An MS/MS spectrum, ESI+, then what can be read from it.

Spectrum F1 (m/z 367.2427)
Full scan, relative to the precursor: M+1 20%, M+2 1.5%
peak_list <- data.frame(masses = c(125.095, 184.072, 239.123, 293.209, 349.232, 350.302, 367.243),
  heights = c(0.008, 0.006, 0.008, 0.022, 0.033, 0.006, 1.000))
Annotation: Candidate ion formulas, none certain: C19H36NaO5+ 0.42. Losses from the precursor: H2O to 349.232. Observed at 81 s. Energy setting: 27.

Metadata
Sample origin: Helicoverpa armigera
MS platform: Thermo Fusion Tribrid Orbitrap
Study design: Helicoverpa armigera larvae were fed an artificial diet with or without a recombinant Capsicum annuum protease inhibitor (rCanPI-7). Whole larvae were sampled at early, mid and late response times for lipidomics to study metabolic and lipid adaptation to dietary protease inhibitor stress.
Method: positive mode
Material: whole larvae
Time: late response (48 h)
Medium: artificial diet
Treatment: artificial diet (control)
Data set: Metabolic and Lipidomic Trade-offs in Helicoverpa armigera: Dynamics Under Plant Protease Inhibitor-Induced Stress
